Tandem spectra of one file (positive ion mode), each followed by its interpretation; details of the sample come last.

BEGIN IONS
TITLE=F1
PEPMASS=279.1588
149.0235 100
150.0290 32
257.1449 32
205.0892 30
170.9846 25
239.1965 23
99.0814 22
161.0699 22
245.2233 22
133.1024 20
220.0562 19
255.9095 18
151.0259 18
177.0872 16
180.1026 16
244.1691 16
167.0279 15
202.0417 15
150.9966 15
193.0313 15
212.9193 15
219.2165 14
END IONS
C16H23O4+; most likely C16H22O4 as [M+H]+. No structure assigned. Some main peaks are unassigned, so the spectrum may be mixed. RT 1.2 min.

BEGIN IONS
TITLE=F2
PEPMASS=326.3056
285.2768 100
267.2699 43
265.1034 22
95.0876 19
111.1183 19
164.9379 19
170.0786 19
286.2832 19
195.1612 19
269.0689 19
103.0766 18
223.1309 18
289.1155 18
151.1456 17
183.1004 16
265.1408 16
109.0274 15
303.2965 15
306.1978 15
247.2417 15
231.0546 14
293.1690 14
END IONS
Ion formula C20H40NO2+; adduct and structure open. Some main peaks are unassigned, so the spectrum may be mixed. RT 1.2 min.

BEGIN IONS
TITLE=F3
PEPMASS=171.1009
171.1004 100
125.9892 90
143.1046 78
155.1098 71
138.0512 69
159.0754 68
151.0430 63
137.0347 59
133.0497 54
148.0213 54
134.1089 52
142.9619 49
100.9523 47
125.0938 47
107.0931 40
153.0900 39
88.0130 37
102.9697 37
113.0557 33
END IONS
Ion formula C9H15O3+; adduct and structure open. A better scan would help confirm this. Some main peaks are unassigned, so the spectrum may be mixed. RT 1.3 min.

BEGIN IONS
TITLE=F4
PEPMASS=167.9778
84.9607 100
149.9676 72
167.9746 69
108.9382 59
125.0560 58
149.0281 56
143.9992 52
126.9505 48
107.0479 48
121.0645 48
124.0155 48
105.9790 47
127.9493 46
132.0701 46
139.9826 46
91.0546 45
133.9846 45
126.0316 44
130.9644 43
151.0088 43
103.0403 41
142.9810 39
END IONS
Mass differences fit H2O to 149.9676, CO to 139.9826. RT 1.3 min.

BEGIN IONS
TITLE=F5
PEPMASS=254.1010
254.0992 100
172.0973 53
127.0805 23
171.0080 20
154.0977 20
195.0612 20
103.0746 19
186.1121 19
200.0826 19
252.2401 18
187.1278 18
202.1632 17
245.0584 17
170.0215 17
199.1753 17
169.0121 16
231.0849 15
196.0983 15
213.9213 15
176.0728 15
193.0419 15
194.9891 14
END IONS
Tentative composition C10H17NNaO5+. Another ion of the same compound would help confirm this. RT 1.3 min.

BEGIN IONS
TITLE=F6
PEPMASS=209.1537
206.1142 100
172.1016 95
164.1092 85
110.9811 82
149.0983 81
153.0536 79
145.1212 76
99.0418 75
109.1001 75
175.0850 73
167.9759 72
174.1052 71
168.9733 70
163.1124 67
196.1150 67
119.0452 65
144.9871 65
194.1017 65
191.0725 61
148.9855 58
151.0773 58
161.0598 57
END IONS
Tentative composition C13H21O2+. Some main peaks are unassigned, so the spectrum may be mixed. RT 1.3 min.

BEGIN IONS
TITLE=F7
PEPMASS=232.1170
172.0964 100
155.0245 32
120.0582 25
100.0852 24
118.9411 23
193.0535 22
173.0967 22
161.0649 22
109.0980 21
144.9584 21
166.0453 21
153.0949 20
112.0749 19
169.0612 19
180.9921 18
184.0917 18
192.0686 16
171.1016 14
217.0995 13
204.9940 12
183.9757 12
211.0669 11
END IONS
Tentative composition C10H18NO5+. A better scan would help confirm this. Some main peaks are unassigned, so the spectrum may be mixed. RT 1.3 min.

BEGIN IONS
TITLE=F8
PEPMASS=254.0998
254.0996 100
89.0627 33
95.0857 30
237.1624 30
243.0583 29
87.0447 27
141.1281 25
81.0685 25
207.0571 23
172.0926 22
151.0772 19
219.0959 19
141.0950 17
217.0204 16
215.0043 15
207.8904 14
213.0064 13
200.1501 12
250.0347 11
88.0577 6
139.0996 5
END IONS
Tentative composition C10H17NNaO5+. Another ion of the same compound would help confirm this. Some main peaks are unassigned, so the spectrum may be mixed. RT 1.3 min.

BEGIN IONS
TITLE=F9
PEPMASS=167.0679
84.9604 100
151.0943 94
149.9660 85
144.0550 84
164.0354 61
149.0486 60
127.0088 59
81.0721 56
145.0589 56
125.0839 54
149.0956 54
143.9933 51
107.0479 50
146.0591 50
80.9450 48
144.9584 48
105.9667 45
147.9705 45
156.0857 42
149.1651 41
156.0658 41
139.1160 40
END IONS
No annotation. RT 1.3 min.

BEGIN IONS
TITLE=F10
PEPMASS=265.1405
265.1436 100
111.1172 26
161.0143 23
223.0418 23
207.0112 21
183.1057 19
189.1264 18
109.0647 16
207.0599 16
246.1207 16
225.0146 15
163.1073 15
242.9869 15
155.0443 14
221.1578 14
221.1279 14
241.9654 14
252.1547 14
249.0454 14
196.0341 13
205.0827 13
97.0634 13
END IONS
Fragments with one fitting formula: 163.1073 C6H15N2O3+, 111.1172 C8H15+. RT 1.4 min.

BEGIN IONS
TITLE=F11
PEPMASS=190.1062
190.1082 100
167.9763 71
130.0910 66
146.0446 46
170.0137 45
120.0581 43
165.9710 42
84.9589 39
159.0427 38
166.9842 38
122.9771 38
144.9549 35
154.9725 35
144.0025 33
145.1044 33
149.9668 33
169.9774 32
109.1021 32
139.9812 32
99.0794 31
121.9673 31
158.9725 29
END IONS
Tentative composition C8H16NO4+. A better scan would help confirm this. Some main peaks are unassigned, so the spectrum may be mixed. RT 1.4 min.

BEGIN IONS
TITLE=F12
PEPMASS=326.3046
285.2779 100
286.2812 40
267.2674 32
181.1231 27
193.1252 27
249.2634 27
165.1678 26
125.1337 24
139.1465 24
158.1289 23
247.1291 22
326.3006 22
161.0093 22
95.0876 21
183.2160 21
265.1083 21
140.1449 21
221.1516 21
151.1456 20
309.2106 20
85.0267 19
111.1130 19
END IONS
Tentative composition C20H40NO2+. Some main peaks are unassigned, so the spectrum may be mixed. RT 1.4 min.

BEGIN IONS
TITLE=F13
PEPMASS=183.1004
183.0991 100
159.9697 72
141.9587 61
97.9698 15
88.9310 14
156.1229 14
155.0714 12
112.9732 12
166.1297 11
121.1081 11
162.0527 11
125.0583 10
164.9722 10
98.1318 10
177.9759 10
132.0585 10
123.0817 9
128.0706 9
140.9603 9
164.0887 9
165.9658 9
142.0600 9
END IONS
Tentative composition C6H11N6O+. A better scan would help confirm this. Some main peaks are unassigned, so the spectrum may be mixed. RT 1.4 min.

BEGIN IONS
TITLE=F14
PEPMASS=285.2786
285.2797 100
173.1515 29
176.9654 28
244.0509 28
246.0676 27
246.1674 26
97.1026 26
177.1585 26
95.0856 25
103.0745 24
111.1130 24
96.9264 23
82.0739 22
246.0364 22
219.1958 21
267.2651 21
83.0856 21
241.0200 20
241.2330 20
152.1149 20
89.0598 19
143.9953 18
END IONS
Tentative composition C18H37O2+. Some main peaks are unassigned, so the spectrum may be mixed. RT 1.4 min.

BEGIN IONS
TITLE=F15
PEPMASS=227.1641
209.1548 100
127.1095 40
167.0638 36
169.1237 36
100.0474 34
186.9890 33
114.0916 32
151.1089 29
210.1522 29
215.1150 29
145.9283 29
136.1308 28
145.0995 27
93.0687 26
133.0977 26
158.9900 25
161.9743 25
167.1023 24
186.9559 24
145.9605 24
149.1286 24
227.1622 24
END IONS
Ion formula C13H23O3+; adduct and structure open. Some main peaks are unassigned, so the spectrum may be mixed. RT 1.4 min.

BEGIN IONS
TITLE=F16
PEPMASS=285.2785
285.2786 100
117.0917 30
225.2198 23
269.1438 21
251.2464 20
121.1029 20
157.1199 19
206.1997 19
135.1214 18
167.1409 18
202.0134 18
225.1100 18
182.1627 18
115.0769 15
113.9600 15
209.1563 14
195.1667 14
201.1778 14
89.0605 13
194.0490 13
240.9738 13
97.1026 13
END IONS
Tentative composition C18H37O2+. Some main peaks are unassigned, so the spectrum may be mixed. RT 1.4 min.

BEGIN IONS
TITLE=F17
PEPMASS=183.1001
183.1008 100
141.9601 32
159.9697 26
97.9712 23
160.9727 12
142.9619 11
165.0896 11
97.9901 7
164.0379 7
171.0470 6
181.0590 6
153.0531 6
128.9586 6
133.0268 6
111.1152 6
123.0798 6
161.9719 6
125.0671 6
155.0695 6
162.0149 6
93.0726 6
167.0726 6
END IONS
Mass differences fit H2O to 165.0896, C2H4 to 155.0695, C2H4O2 to 123.0798. RT 1.4 min.

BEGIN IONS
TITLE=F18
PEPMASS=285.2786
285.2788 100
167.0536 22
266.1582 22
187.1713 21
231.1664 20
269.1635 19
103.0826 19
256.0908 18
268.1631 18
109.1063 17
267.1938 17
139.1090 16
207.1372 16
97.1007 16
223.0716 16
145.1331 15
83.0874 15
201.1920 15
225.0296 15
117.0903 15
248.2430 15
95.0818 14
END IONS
Tentative composition C18H37O2+. Some main peaks are unassigned, so the spectrum may be mixed. RT 1.4 min.

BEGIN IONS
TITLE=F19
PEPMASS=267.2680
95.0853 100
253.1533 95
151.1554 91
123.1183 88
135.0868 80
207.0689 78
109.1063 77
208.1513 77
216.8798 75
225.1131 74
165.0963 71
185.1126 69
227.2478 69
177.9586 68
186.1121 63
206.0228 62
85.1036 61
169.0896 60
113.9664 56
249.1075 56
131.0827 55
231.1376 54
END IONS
Tentative composition C18H35O+. RT 1.4 min.

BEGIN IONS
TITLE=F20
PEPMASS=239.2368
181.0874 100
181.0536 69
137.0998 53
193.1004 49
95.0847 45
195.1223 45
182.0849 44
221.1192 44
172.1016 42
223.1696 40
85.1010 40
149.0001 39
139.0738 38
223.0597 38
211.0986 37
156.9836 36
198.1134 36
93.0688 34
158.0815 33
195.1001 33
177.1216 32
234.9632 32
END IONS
Tentative composition C16H31O+. Some main peaks are unassigned, so the spectrum may be mixed. RT 1.4 min.

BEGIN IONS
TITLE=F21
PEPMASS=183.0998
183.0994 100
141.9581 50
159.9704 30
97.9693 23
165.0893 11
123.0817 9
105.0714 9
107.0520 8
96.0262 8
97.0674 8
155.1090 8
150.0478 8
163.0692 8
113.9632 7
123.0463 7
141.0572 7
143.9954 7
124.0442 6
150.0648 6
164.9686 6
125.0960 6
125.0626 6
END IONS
Tentative composition C6H11N6O+. A better scan would help confirm this. RT 1.5 min.

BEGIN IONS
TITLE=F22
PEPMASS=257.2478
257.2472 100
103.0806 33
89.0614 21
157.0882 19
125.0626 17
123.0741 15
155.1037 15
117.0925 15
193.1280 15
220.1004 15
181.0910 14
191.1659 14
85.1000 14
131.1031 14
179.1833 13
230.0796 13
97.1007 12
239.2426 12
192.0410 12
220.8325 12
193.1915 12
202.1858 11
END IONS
Tentative composition C16H33O2+. Some main peaks are unassigned, so the spectrum may be mixed. RT 1.5 min.

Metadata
Organism or sample type: Homo sapiens
Instrument: maXis
Preparation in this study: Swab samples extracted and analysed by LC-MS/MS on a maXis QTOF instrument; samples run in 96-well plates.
Material: skin of right hand
Data set: Amazon skin and environmental samples
Tags: Amazon, skin, environment
Accession: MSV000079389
